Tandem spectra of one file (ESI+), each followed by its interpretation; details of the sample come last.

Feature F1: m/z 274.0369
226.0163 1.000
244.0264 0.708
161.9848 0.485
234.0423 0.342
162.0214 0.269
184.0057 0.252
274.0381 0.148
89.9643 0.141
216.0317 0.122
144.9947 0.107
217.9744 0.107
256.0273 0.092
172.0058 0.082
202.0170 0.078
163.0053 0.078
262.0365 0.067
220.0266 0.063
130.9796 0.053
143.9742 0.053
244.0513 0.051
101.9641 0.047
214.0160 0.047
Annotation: Losses from the precursor: CH2O to 244.0264, C4H8 to 217.9744, C5H7NO3 to 144.9947. Retention 4.3 min.

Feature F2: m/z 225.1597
225.1597 1.000 C12H21N2O2+ (precursor)
207.1494 0.362 C12H19N2O+ (loss of H2O)
167.1175 0.076
147.8224 0.049
149.0719 0.045
Annotation: C12H21N2O2+; most likely C12H20N2O2 as [M+H]+. No structure assigned. Estimated probability 0.77. Retention 4.5 min.
Possible structures for C12H20N2O2 [M+H]+ (probability): Deoxyneo-beta-hydroxyaspergillic acid, CC(C)Cc1ncc(CC(C)(C)O)[nH]c1=O, p=0.24; none of these, p=0.76

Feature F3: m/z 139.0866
139.0865 1.000 C7H11N2O+ (precursor)
121.0762 0.673 C7H9N2+ (loss of H2O)
109.0765 0.330 C6H9N2+ (loss of CH2O)
113.9640 0.289
56.9430 0.271
72.9378 0.242
83.0497 0.236 C5H7O+ (loss of C2H4N2)
116.9725 0.156
93.0706 0.139
121.1018 0.114
95.0862 0.105
97.0650 0.102 C6H9O+ (loss of CH2N2)
69.0705 0.072 C5H9+ (loss of C2H2N2O)
131.9746 0.069
81.0705 0.065 C6H9+ (loss of CH2N2O)
95.0494 0.063 C6H7O+ (loss of CH4N2)
96.0690 0.062
98.9851 0.057
90.9485 0.056
69.0344 0.055 C4H5O+ (loss of C3H6N2)
121.0286 0.050
102.9488 0.046
Annotation: C7H11N2O+; most likely C7H10N2O as [M+H]+. No structure assigned. Estimated probability 0.83. Retention 4.5 min.

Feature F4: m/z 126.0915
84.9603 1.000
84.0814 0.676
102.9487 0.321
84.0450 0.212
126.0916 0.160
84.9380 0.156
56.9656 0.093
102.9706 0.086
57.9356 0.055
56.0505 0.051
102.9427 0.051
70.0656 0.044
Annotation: Composition C7H12NO+; not identified further. May be an in-source fragment. Much of the strong signal is not assigned to this ion. Retention 4.1 min.

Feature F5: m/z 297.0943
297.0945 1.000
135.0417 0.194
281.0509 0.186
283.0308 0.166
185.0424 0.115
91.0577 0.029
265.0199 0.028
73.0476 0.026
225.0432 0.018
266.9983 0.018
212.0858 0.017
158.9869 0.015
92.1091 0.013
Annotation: Ion formula probably C12H18NaO7+. Retention 4.2 min.

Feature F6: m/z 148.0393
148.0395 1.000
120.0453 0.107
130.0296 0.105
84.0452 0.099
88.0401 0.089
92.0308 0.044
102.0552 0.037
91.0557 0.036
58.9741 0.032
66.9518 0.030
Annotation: Composition C8H6NO2+; not identified further. Retention 4.4 min.

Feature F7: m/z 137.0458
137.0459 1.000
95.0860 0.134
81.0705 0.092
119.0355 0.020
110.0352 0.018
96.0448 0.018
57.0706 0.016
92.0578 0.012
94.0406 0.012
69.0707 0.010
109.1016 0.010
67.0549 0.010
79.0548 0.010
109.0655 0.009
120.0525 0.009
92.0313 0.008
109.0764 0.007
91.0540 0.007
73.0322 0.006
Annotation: C5H5N4O+; most likely C5H4N4O as [M+H]+. No structure assigned. Retention 3.9 min.

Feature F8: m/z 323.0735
185.0422 1.000 C6H10NaO5+ (loss of C7H6O3)
323.0740 0.348 C13H16NaO8+ (precursor)
161.0214 0.215 C7H6NaO3+ (loss of C6H10O5)
Annotation: C13H16NaO8+; most likely C13H16O8 as [M+Na]+. No structure assigned. Estimated probability 0.71. Retention 4.4 min.
Possible structures for C13H16O8 [M+Na]+ (probability): Benzoic acid + 1O, O-Hex, O=C(O)c1ccccc1OC1OC(CO)C(O)C(O)C1O, p=0.45; 1-(4-Hydroxybenzoyl)glucose, O=C(OC1OC(CO)C(O)C(O)C1O)c1ccc(O)cc1, p=0.07; O=C(O)c1cccc(OC2OC(CO)C(O)C(O)C2O)c1, p=0.03; glucosyl salicylate, O=C(OC1OC(CO)C(O)C(O)C1O)c1ccccc1O, p=0.03; none of these, p=0.42

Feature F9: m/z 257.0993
127.0368 1.000 C4H8NaO3+ (loss of C6H10O3)
140.0683 0.600
257.0999 0.297 C10H18NaO6+ (precursor)
214.0148 0.075
145.1692 0.064
62.9713 0.056
Annotation: Ion formula probably C10H18NaO6+. Estimated probability 0.59. Retention 4.5 min.

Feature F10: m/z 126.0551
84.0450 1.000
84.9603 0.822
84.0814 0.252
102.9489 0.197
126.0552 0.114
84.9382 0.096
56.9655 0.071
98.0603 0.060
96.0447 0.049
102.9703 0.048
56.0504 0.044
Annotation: Composition C6H8NO2+; not identified further. May be an in-source fragment. Much of the strong signal is not assigned to this ion. Retention 4.0 min.

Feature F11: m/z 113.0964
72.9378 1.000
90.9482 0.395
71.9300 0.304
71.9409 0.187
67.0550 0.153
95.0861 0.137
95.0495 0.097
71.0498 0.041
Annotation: Ion formula probably C7H13O+. Much of the strong signal is not assigned to this ion. Retention 4.1 min.

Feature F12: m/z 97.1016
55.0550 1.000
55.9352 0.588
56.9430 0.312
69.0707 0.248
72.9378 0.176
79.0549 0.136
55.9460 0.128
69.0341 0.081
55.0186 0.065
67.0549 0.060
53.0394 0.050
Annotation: Ion formula probably C7H13+. Another ion of the same compound would help confirm this. Retention 4.0 min.

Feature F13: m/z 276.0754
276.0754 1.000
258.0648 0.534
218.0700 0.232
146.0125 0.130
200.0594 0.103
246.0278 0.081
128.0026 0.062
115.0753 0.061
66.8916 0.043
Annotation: Likely metal adduct ion. Estimated probability 0.73. Retention 4.3 min.

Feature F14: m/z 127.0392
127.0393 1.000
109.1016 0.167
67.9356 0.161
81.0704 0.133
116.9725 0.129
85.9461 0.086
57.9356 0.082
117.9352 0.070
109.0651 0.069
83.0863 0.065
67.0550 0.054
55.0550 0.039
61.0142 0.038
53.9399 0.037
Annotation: Ion formula probably C6H7O3+. May be an in-source fragment. Retention 4.1 min.

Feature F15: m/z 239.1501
124.0871 1.000 C6H10N3+ from *Nc1nc(C)cc(C)n1
239.1525 0.377 C11H19N4O2+ (precursor)
194.1290 0.235 C10H16N3O+ (loss of CH3NO)
70.0659 0.226 C4H8N+ (loss of C7H11N3O2)
116.0713 0.136 C5H10NO2+ from *CCCC(N)C(=O)O
176.1181 0.111 C10H14N3+ (loss of CH5NO2)
126.1136 0.043
82.8966 0.042
Annotation: [M+H]+ of C11H18N4O2, probably 2-amino-5-[(4,6-dimethylpyrimidin-2-yl)amino]pentanoic acid, Cc1cc(C)nc(NCCCC(N)C(=O)O)n1. Class: Carboxylic acids and derivatives. Estimated probability 0.74. Retention 4.2 min.
Possible structures for C11H18N4O2 [M+H]+ (probability): 2-amino-5-[(4,6-dimethylpyrimidin-2-yl)amino]pentanoic acid, Cc1cc(C)nc(NCCCC(N)C(=O)O)n1, p=0.74; none of these, p=0.26

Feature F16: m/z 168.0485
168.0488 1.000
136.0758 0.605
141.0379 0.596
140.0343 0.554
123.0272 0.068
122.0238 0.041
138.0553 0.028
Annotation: Composition C7H7N2O3+; not identified further. The selected precursor is its M+1 isotope peak. Retention 4.4 min.

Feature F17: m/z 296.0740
185.0422 1.000 C6H10NaO5+ (loss of C5H5NO2)
134.0213 0.362 C5H5NNaO2+ (loss of C6H10O5)
296.0749 0.330 C11H15NNaO7+ (precursor)
203.0538 0.125 C6H12NaO6+ (loss of C5H3NO)
120.1311 0.074
161.0479 0.073
225.9736 0.067
68.9758 0.062
Annotation: Ion formula probably C11H15NNaO7+. Estimated probability 0.79. Retention 4.1 min.
Possible structures for C11H15NO7 [M+Na]+ (probability): O=C(OC1OC(CO)C(O)C(O)C1O)c1ccc[nH]1, p=0.17; OCC1OC(ON=Cc2ccoc2)C(O)C(O)C1O, p=0.11; OCC1OC(ON=Cc2ccco2)C(O)C(O)C1O, p=0.09; O=c1ccccn1OC1OC(CO)C(O)C(O)C1O, p=0.08; none of these, p=0.55

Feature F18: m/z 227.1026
112.0760 1.000 C6H10NO+ (loss of C4H5NO3)
116.0709 0.795 C5H10NO2+ (loss of C5H5NO2)
84.0450 0.363 C4H6NO+ (loss of C6H9NO3)
70.0659 0.292 C4H8N+ (loss of C6H7NO4)
172.0969 0.240 C8H14NO3+ (loss of C2HNO)
227.1028 0.117 C10H15N2O4+ (precursor)
181.0969 0.109
130.0863 0.071 C6H12NO2+ (loss of C4H3NO2)
126.0914 0.055 C7H12NO+ (loss of C3H3NO3)
154.0863 0.048 C8H12NO2+ (loss of C2H3NO2)
Annotation: Tentatively PyroGlu-Pro, O=C1CCC(C(=O)N2CCCC2C(=O)O)N1 or a related isomer (C10H14N2O4, [M+H]+). Class: Carboxylic acids and derivatives. Estimated probability 0.62. Retention 4.2 min.
Possible structures for C10H14N2O4 [M+H]+ (probability): PyroGlu-Pro, O=C1CCC(C(=O)N2CCCC2C(=O)O)N1, p=0.27; CC1=NC(C(=O)N2CCCC2C(=O)O)CO1, p=0.05; none of these, p=0.68

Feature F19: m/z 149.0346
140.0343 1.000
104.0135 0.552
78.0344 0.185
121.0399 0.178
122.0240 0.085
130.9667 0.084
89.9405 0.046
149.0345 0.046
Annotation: Composition C7H5N2O2+; not identified further. Another ion of the same compound would help confirm this. Much of the strong signal is not assigned to this ion. Retention 4.4 min.

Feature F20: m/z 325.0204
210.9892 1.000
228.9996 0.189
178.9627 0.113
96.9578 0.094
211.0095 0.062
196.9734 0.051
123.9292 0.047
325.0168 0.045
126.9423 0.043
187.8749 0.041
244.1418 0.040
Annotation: Candidate ion formulas, none certain: C14H13O5S2+ 0.10. Losses from the precursor: C6H10O4 to 178.9627. Retention 4.2 min.

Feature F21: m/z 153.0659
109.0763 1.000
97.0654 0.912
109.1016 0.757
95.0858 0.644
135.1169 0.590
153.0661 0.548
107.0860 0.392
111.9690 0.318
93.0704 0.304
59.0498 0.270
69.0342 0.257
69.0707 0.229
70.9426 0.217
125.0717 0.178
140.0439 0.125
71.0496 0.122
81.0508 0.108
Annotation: C7H9N2O2+; most likely C7H8N2O2 as [M+H]+. No structure assigned. Retention 4.5 min.

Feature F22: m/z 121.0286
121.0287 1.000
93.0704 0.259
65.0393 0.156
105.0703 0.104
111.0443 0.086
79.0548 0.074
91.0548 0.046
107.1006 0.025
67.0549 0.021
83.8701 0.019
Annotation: Composition C7H5O2+; not identified further. Retention 4.4 min.

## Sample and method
Organism: Caenorhabditis elegans
MS platform: Q Exactive HF
Study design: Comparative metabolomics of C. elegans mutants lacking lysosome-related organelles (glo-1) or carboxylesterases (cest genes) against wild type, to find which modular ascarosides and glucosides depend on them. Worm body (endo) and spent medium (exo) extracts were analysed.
Material: worm body (endo-metabolome)
Method: MS2 acquisition: top5
Genotype: glo-1 null mutant
Data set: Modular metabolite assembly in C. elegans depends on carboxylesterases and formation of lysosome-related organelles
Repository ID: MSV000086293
